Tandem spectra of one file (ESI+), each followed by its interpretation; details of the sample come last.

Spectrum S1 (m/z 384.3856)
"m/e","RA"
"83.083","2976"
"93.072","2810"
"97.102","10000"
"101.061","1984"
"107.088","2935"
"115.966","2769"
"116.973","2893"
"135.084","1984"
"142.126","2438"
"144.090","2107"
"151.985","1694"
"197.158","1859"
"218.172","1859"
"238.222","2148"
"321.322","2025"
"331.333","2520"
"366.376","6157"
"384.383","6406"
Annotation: Mass differences fit H2O to 366.376. Formula candidates: C24H50NO2+, score 0.51. Top candidate: [M+H]+ of C24H49NO2. Assuming C24H50NO2+: peaks explained: 366.376 C24H48NO+, 97.102 C7H13+. RT 8.8 min.

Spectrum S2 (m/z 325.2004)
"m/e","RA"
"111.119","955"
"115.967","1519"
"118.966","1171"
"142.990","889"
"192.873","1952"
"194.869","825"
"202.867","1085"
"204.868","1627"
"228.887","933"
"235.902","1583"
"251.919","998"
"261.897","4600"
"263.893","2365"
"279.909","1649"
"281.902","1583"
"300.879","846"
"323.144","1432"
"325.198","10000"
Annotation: Unknown. RT 8.8 min.

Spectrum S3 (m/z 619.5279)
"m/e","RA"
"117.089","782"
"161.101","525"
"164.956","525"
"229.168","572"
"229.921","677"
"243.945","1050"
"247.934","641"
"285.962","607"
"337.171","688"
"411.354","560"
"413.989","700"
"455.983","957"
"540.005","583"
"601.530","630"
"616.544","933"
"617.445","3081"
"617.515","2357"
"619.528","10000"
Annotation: Best ion formula, uncertain: C37H72NaO5+. This ion alone may not settle the call. RT 8.8 min.

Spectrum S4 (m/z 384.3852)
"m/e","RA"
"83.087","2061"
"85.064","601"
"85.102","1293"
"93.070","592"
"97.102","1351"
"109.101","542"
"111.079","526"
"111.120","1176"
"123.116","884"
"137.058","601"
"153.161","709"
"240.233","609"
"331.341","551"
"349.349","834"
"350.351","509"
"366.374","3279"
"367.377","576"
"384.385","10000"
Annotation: Composition C24H50NO2+; not identified further. RT 8.8 min.

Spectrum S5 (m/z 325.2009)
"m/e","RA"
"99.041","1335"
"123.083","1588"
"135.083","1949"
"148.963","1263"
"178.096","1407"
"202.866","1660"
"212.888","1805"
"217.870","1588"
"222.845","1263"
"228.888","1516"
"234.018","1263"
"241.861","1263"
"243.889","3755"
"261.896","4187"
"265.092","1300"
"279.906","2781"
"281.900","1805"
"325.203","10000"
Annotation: Not annotated. RT 8.8 min.

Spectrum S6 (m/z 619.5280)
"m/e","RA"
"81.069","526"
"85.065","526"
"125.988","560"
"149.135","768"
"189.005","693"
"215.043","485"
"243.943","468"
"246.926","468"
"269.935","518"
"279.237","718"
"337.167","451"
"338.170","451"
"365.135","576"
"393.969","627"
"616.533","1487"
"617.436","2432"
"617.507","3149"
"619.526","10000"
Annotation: Unknown. RT 8.8 min.

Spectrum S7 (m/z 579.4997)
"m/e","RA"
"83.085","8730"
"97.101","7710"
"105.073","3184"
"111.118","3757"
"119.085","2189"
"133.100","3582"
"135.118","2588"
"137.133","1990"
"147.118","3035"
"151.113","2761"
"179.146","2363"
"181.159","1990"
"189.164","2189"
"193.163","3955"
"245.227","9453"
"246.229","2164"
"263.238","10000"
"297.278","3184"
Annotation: Best ion formula, uncertain: C36H67O5+. RT 8.8 min.
Peak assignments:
  263.238 C18H31O+
  245.227 C18H29+
  189.164 C14H21+
  181.159 C12H21O+
  151.113 C10H15O+
  147.118 C11H15+
  137.133 C10H17+
  135.118 C10H15+
  111.118 C8H15+
  97.101 C7H13+
  83.085 C6H11+

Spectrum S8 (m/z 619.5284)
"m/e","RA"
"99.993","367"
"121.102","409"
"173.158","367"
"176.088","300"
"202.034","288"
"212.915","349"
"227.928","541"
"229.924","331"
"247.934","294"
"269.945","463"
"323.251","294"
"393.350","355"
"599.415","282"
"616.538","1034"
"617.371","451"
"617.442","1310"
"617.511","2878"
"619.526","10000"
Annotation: Small ions: 121.102 C9H13+. RT 8.8 min.

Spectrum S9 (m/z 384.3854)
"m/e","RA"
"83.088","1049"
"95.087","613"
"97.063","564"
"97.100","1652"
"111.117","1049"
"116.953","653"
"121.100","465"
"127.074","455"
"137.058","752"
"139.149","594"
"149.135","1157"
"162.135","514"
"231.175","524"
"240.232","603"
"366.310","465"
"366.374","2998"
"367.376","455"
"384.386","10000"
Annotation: Composition C24H50NO2+; not identified further. RT 8.8 min.

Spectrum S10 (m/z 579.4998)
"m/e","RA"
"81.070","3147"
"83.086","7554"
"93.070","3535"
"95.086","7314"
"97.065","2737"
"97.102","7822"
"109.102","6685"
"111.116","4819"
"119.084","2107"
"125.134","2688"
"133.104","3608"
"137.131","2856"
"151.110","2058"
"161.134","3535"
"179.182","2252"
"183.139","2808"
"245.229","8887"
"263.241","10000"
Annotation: Best ion formula, uncertain: C36H67O5+. A better scan would help confirm this. RT 8.8 min.

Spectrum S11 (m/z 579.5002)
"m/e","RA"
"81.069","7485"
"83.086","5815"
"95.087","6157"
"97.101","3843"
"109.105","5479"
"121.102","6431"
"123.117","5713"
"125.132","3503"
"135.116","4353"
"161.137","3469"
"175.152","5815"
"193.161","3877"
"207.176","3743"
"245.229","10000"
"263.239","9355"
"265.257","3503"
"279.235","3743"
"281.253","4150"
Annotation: Best ion formula, uncertain: C36H67O5+. Estimated probability 0.80. RT 8.8 min.
Peak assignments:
  263.239 C18H31O+
  245.229 C18H29+
  207.176 C14H23O+
  123.117 C9H15+
  121.102 C9H13+
  97.101 C7H13+
  95.087 C7H11+
  83.086 C6H11+

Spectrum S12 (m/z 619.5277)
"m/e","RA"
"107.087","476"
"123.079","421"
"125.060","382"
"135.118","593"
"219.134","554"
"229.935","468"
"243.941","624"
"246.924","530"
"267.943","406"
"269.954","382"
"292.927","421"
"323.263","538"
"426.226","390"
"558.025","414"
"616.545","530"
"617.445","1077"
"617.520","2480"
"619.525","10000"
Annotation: Small ions: 135.118 C10H15+, 125.060 C7H9O2+, 107.087 C8H11+. RT 8.8 min.

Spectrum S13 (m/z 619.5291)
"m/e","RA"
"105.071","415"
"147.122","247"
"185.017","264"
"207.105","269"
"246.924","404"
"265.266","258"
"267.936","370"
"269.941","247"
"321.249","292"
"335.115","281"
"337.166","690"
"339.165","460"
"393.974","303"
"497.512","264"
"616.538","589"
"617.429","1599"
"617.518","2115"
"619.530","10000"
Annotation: Small ions: 105.071 C8H9+. RT 8.9 min.

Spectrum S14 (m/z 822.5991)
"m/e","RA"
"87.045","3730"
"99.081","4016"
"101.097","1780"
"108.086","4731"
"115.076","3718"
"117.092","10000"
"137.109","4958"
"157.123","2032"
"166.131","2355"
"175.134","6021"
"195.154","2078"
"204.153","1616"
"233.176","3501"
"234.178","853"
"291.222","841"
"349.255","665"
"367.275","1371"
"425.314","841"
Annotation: Small ions: 157.123 C9H17O2+, 137.109 C8H13N2+, 117.092 C6H13O2+, 101.097 C6H13O+, 99.081 C6H11O+, 87.045 C4H7O2+. RT 8.9 min.

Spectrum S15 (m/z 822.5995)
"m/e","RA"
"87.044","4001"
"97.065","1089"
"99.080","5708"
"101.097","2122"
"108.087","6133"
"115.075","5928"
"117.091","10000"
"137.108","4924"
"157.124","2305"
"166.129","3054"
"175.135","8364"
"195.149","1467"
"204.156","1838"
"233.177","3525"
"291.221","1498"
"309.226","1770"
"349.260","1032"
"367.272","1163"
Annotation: Small ions: 157.124 C9H17O2+, 137.108 C8H13N2+, 101.097 C6H13O+, 87.044 C4H7O2+. RT 8.9 min.

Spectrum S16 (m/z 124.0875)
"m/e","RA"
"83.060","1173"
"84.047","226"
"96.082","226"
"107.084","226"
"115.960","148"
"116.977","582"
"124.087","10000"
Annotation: Best ion formula, uncertain: C6H10N3+. RT 8.9 min.

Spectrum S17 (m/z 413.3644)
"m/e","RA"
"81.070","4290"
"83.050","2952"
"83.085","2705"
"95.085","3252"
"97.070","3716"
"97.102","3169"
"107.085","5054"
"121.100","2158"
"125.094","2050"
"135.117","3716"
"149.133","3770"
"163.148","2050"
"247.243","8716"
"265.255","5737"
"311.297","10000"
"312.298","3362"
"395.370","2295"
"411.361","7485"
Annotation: A weak lead: MG 22:1, C25H48O4, [M+H]+. Much of the strong signal is not assigned to this ion. RT 8.9 min.

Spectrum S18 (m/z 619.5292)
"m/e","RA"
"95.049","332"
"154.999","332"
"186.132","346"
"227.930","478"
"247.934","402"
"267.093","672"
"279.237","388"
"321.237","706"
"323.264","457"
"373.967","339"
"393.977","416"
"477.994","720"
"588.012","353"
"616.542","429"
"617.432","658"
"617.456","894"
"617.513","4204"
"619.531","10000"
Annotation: No annotation. RT 8.9 min.

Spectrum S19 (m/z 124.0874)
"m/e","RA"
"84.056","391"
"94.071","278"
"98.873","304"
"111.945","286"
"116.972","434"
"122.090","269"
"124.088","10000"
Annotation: Best ion formula, uncertain: C6H10N3+. RT 9.0 min.

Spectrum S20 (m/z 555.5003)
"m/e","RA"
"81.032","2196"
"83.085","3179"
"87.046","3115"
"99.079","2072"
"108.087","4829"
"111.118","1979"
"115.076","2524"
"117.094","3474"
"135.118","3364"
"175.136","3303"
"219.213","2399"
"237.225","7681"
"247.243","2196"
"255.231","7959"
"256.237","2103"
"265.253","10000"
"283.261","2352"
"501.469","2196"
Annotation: Best ion formula, uncertain: C34H67O5+. A better scan would help confirm this. RT 9.0 min.

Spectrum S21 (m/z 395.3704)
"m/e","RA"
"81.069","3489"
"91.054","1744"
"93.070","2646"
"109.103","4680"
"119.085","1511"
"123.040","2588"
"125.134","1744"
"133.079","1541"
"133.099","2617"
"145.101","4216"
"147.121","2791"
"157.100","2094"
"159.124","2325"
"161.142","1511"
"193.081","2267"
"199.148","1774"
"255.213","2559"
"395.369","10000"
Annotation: Best ion formula, uncertain: C29H47+. A better scan would help confirm this. RT 9.0 min.

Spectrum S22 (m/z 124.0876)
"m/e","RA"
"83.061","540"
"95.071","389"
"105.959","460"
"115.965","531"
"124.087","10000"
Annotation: Best ion formula, uncertain: C6H10N3+. RT 9.0 min.

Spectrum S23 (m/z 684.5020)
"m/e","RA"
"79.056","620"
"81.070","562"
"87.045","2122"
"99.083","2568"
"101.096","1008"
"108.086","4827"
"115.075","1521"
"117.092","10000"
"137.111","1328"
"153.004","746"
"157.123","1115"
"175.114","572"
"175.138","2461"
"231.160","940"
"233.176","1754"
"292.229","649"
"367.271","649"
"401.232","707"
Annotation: Small ions: 117.092 C6H13O2+, 81.070 C6H9+. RT 9.0 min.

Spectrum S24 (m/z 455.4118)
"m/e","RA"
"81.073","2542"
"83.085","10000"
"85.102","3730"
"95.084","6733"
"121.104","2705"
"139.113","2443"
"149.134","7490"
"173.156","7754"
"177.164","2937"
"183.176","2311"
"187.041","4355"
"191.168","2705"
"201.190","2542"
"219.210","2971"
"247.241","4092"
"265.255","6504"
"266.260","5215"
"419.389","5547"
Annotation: Best ion formula, uncertain: C28H55O4+. RT 9.0 min.

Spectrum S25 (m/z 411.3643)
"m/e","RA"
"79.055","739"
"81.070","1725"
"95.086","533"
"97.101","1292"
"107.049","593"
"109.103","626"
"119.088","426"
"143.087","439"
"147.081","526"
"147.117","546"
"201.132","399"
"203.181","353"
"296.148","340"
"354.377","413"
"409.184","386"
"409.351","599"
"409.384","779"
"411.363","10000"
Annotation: Best ion formula, uncertain: C29H47O+. RT 9.1 min.

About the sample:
Source: Homo sapiens
MS platform: maXis
Study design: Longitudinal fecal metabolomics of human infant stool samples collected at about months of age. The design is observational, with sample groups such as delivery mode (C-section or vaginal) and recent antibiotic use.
This injection: clinical group: vaginal birth; extract: 90% EtOH; treatment: antibiotic use within <6 months; material: stool
Study: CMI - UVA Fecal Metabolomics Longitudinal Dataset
